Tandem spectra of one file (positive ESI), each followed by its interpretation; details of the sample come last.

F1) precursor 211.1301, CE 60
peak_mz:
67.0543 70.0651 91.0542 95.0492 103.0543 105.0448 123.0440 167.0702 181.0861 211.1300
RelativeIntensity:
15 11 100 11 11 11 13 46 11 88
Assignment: Formula: undetermined. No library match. RT = 4.5 min

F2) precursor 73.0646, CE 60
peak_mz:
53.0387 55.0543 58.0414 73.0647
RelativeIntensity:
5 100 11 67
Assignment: Likely formula C4H8O ([M+H]+, ion C4H9O+). Class: Organooxygen compounds. RT = 4.5 min.
Annotated peaks: m/z 55.0543 C4H7+ loss of H2O; m/z 73.0647 C4H9O+ (precursor)
Possible structures for C4H8O [M+H]+ (probability): Butanone, CCC(C)=O, p=0.30; 2-methylpropanal, CC(C)C=O, p=0.11; not listed, p=0.59

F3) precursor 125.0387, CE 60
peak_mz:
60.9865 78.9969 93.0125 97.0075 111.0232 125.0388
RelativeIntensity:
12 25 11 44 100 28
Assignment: Probably not a sample metabolite as such: aluminium adduct ion, AlC2H10O4+. RT = 4.5 min

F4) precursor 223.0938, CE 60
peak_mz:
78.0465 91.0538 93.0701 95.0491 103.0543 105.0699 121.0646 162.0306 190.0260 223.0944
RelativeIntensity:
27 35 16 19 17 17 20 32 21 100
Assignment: Likely formula C10H16O4 ([M+Na]+, ion C10H16NaO4+). RT = 4.4 min.
Annotated peaks: m/z 78.0465 C6H6+•; m/z 91.0538 C7H7+; m/z 93.0701 C7H9+; m/z 95.0491 C6H7O+; m/z 103.0543 C8H7+; m/z 105.0699 C8H9+; m/z 121.0646 C8H9O+; m/z 223.0944 C10H16NaO4+ (precursor)

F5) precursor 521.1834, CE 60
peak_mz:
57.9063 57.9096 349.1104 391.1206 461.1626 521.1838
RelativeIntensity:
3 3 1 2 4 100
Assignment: Likely formula C20H34O14 ([M+Na]+, ion C20H34NaO14+). RT = 4.4 min

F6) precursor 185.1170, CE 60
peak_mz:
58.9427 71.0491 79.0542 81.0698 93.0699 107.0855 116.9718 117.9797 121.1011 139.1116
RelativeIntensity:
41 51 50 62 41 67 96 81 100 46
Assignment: Likely formula C10H16O3 ([M+H]+, ion C10H17O3+). RT = 4.3 min.
Annotated peaks: m/z 71.0491 C4H7O+; m/z 79.0542 C6H7+; m/z 81.0698 C6H9+; m/z 93.0699 C7H9+ loss of C3H8O3; m/z 107.0855 C8H11+ loss of C2H6O3; m/z 121.1011 C9H13+ loss of CH2O2 + H2O; m/z 139.1116 C9H15O+ loss of CH2O2

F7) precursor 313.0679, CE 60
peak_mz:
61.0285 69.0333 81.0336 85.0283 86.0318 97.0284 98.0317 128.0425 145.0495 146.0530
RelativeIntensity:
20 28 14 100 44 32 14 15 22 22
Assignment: [M+Na]+ of C15H14O6, probably epicatechin, Oc1cc(O)c2c(c1)OC(c1ccc(O)c(O)c1)C(O)C2. Class: Flavonoids. Another ion of the same compound would help confirm this. RT = 4.3 min.
Annotated peaks: m/z 61.0285 C2H5O2+; m/z 69.0333 C4H5O+; m/z 81.0336 C5H5O+; m/z 85.0283 C4H5O2+; m/z 97.0284 C5H5O2+; m/z 145.0495 C6H9O4+

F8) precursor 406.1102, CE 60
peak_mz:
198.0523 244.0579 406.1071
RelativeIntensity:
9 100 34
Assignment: Likely formula C17H21NO9 ([M+Na]+, ion C17H21NNaO9+). RT = 4.4 min.
Annotated peaks: m/z 198.0523 C10H9NNaO2+; m/z 244.0579 C11H11NNaO4+; m/z 406.1071 C17H21NNaO9+ (precursor)

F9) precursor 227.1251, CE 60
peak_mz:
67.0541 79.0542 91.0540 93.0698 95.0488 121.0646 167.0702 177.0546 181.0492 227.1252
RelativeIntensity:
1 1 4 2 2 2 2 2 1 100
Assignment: Likely formula C10H20O4 ([M+Na]+, ion C10H20NaO4+). RT = 4.6 min.
Annotated peaks: m/z 67.0541 C5H7+; m/z 79.0542 C6H7+; m/z 91.0540 C7H7+; m/z 93.0698 C7H9+; m/z 95.0488 C6H7O+; m/z 121.0646 C8H9O+; m/z 227.1252 C10H20NaO4+ (precursor)

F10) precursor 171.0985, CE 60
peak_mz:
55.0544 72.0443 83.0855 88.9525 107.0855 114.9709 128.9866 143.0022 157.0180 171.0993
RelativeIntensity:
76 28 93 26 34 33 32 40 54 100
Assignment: Formula: undetermined. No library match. RT = 4.3 min

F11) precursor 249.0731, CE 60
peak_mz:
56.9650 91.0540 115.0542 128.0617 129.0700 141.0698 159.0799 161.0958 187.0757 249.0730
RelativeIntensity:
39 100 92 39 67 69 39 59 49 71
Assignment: [M+Na]+ of C11H14O5; best candidate, uncertain: COc1cc(C(=O)CCO)cc(OC)c1O. Class: Organooxygen compounds. Another ion of the same compound would help confirm this. RT = 4.4 min.
Annotated peaks: m/z 91.0540 C7H7+; m/z 115.0542 C9H7+; m/z 128.0617 C10H8+•; m/z 129.0700 C10H9+; m/z 249.0730 C11H14NaO5+ (precursor)

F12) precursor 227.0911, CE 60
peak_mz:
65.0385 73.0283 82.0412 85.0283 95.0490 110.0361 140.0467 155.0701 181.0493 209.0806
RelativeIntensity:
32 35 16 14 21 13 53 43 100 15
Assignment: [M+H]+ of C11H14O5; best candidate, uncertain: COc1cc(C(=O)CCO)cc(OC)c1O. Class: Organooxygen compounds. RT = 4.4 min.
Annotated peaks: m/z 65.0385 C5H5+; m/z 73.0283 C3H5O2+; m/z 85.0283 C4H5O2+; m/z 95.0490 C6H7O+; m/z 110.0361 C6H6O2+•; m/z 140.0467 C7H8O3+•; m/z 155.0701 C8H11O3+ loss of C3H4O2; m/z 181.0493 C9H9O4+ loss of C2H6O; m/z 209.0806 C11H13O4+ loss of H2O
Possible structures for C11H14O5 [M+H]+ (probability): COc1cc(C(=O)CCO)cc(OC)c1O, p=0.57; not listed, p=0.43

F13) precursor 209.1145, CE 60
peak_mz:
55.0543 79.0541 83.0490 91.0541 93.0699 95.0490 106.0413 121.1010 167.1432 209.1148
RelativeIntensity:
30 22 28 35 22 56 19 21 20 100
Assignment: Likely formula C10H18O3 ([M+Na]+, ion C10H18NaO3+). RT = 4.3 min.
Annotated peaks: m/z 55.0543 C4H7+; m/z 79.0541 C6H7+; m/z 83.0490 C5H7O+; m/z 91.0541 C7H7+; m/z 93.0699 C7H9+; m/z 95.0490 C6H7O+; m/z 121.1010 C9H13+ loss of CH5NaO3; m/z 209.1148 C10H18NaO3+ (precursor)
Possible structures for C10H18O3 [M+Na]+ (probability): Epomediol, CC1(C)OC2(C)C(O)CC1CC2O, p=0.13; not listed, p=0.87

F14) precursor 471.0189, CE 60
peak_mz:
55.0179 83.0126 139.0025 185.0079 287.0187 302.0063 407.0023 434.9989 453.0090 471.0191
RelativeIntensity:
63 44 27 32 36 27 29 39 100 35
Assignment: Likely formula C21H10O13 ([M+H]+, ion C21H11O13+). RT = 4.4 min.
Possible structures for C21H10O13 [M+H]+ (probability): Valoneic acid dilactone, O=C(O)c1cc(O)c(O)c(O)c1Oc1cc2c(=O)oc3c(O)c(O)cc4c(=O)oc(c1O)c2c34, p=0.10; not listed, p=0.90

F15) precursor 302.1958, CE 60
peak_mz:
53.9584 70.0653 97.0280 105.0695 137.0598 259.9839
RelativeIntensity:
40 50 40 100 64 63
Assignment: Tentative composition C15H28NO5+. RT = 4.6 min.
Annotated peaks: m/z 70.0653 C4H8N+; m/z 97.0280 C5H5O2+; m/z 105.0695 C8H9+; m/z 137.0598 C8H9O2+
Possible structures for C15H24O5 [M+NH4]+ (probability): dimethyl 2-(3-oxo-2-pentylcyclopentyl)propanedioate, CCCCCC1C(=O)CCC1C(C(=O)OC)C(=O)OC, p=0.11; not listed, p=0.89

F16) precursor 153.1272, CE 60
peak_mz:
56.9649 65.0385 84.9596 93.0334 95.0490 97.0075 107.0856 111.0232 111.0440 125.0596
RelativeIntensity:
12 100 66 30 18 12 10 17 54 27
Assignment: Ion formula C10H17O+; adduct and structure open. Much of the strong signal is not assigned to this ion. The spectrum may be mixed. RT = 4.4 min

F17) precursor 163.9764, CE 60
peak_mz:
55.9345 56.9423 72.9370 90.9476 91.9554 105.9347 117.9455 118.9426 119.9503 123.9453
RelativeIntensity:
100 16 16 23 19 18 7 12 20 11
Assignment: Likely inorganic or metal-containing ion. RT = 4.4 min

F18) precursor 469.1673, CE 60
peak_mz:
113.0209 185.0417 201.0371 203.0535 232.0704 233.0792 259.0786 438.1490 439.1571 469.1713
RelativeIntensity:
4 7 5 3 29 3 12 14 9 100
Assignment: Mass differences fit CH2O to 439.1571. Formula: undetermined. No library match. RT = 4.6 min

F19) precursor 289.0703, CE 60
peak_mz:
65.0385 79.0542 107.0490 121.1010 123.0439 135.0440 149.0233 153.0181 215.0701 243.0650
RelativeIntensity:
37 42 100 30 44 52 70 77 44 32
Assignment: Likely formula C15H12O6 ([M+H]+, ion C15H13O6+). This scan alone may not settle the call. RT = 4.4 min.
Annotated peaks: m/z 65.0385 C5H5+; m/z 79.0542 C6H7+; m/z 107.0490 C7H7O+; m/z 123.0439 C7H7O2+; m/z 135.0440 C8H7O2+; m/z 149.0233 C8H5O3+; m/z 153.0181 C7H5O4+; m/z 215.0701 C13H11O3+ loss of C2H2O3; m/z 243.0650 C14H11O4+ loss of CH2O2
Possible structures for C15H12O6 [M+H]+ (probability): 2-(3,4-dihydroxyphenyl)-2H-chromene-3,5,7-triol, OC1=Cc2c(O)cc(O)cc2OC1c1ccc(O)c(O)c1, p=0.10; O=C1Oc2cc(O)cc(O)c2CC1c1ccc(O)cc1O, p=0.03; 2-(2,6-dihydroxyphenyl)-5,7-dihydroxy-4H-chromen-3-one, O=C1Cc2c(O)cc(O)cc2OC1c1c(O)cccc1O, p=0.03; not listed, p=0.84

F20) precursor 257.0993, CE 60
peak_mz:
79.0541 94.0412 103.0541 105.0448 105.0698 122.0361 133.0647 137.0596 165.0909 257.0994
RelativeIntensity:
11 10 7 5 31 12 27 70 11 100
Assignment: By mass alone: 105.0698 C8H9+, 105.0448 C6H5N2+, 103.0541 C8H7+, 79.0541 C6H7+. Candidate ion formulas, none certain: C10H18NaO6+ 0.26. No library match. RT = 4.4 min

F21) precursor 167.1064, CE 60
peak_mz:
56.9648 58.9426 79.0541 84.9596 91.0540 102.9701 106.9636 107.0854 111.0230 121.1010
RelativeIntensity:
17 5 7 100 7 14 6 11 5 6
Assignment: Tentative composition C10H15O2+. This scan alone may not settle the call. Much of the strong signal is not assigned to this ion. RT = 4.6 min

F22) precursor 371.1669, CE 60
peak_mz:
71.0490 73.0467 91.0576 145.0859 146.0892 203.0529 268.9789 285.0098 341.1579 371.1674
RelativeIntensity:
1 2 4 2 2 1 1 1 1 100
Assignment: Tentative composition C16H28NaO8+. This scan alone may not settle the call. RT = 4.5 min

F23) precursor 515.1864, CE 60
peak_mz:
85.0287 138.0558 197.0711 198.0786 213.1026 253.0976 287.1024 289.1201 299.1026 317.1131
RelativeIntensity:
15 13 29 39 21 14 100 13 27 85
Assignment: By mass alone: 85.0287 C4H5O2+. Formula: undetermined. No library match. RT = 4.5 min

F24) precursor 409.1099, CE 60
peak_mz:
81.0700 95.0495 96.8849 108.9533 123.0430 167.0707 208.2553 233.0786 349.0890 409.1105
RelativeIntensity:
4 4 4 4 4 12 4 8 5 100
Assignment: Tentative composition C17H22NaO10+. This scan alone may not settle the call. RT = 4.3 min.
Annotated peaks: m/z 81.0700 C6H9+; m/z 95.0495 C6H7O+; m/z 123.0430 C7H7O2+; m/z 167.0707 C9H11O3+; m/z 233.0786 C11H14NaO4+; m/z 349.0890 C15H18NaO8+ loss of C2H4O2; m/z 409.1105 C17H22NaO10+ (precursor)

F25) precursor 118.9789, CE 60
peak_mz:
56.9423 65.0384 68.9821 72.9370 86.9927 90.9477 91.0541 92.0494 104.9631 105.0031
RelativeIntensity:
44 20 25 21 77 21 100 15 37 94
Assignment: Probably not a sample metabolite as such: iron adduct ion, FeC2H7O2+. RT = 4.3 min

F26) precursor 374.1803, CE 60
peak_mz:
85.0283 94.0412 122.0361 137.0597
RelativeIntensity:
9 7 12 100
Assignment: [M+NH4]+ of C17H24O8; a weak lead is Zingerone I(2)-glucopyranoside, COc1cc(CCC(C)=O)ccc1OC1OC(CO)C(O)C(O)C1O or something close to it. Class: Organooxygen compounds. RT = 4.5 min.
Annotated peaks: m/z 85.0283 C4H5O2+; m/z 122.0361 C7H6O2+•; m/z 137.0597 C8H9O2+
Possible structures for C17H24O8 [M+NH4]+ (probability): Zingerone I(2)-glucopyranoside, COc1cc(CCC(C)=O)ccc1OC1OC(CO)C(O)C(O)C1O, p=0.67; not listed, p=0.33

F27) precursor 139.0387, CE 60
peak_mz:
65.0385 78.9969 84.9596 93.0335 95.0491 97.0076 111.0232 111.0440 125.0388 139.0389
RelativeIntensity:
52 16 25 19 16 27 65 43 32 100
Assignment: Tentative composition C7H7O3+. RT = 4.3 min

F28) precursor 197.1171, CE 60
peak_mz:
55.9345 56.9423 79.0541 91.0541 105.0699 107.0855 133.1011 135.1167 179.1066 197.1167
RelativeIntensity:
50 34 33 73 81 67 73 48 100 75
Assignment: [M+H]+ of C11H16O3; best candidate, uncertain: Loliolide, CC1(C)CC(O)CC2(C)OC(=O)C=C12. RT = 4.6 min.
Annotated peaks: m/z 79.0541 C6H7+; m/z 91.0541 C7H7+; m/z 105.0699 C8H9+ loss of C3H8O3; m/z 107.0855 C8H11+ loss of C3H6O3; m/z 133.1011 C10H13+ loss of CH2O2 + H2O; m/z 135.1167 C10H15+ loss of CH2O3; m/z 179.1066 C11H15O2+ loss of H2O; m/z 197.1167 C11H17O3+ (precursor)
Possible structures for C11H16O3 [M+H]+ (probability): Loliolide, CC1(C)CC(O)CC2(C)OC(=O)C=C12, p=0.70; 9-ethyl-8-hydroxy-4-oxatricyclo[5.2.1.02,6]decan-3-one, CCC1C(O)C2CC1C1C(=O)OCC21, p=0.05; 8-ethyl-9-hydroxy-4-oxatricyclo[5.2.1.02,6]decan-3-one, CCC1C(O)C2CC1C1COC(=O)C21, p=0.04; 8-hydroxy-5,5-dimethyl-4-oxatricyclo[5.2.1.02,6]decan-3-one, CC1(C)OC(=O)C2C3CC(O)C(C3)C21, p=0.04; not listed, p=0.17

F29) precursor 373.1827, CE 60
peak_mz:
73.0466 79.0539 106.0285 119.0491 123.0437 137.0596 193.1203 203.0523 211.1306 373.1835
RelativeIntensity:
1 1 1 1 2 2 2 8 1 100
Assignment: Tentative composition C16H30NaO8+. RT = 4.4 min.
Annotated peaks: m/z 79.0539 C6H7+; m/z 119.0491 C8H7O+; m/z 123.0437 C7H7O2+; m/z 137.0596 C8H9O2+; m/z 193.1203 C10H18NaO2+; m/z 203.0523 C6H12NaO6+; m/z 211.1306 C10H20NaO3+; m/z 373.1835 C16H30NaO8+ (precursor)

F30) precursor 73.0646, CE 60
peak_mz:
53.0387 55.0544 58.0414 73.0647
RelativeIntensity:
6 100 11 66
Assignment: Likely formula C4H8O ([M+H]+, ion C4H9O+). Class: Organooxygen compounds. RT = 4.3 min.
Annotated peaks: m/z 55.0544 C4H7+ loss of H2O; m/z 73.0647 C4H9O+ (precursor)
Possible structures for C4H8O [M+H]+ (probability): Butanone, CCC(C)=O, p=0.30; 2-methylpropanal, CC(C)C=O, p=0.11; not listed, p=0.59

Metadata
MS platform: Thermo Q Exactive Orbitrap
Run type: pooled QC
Method: positive mode
This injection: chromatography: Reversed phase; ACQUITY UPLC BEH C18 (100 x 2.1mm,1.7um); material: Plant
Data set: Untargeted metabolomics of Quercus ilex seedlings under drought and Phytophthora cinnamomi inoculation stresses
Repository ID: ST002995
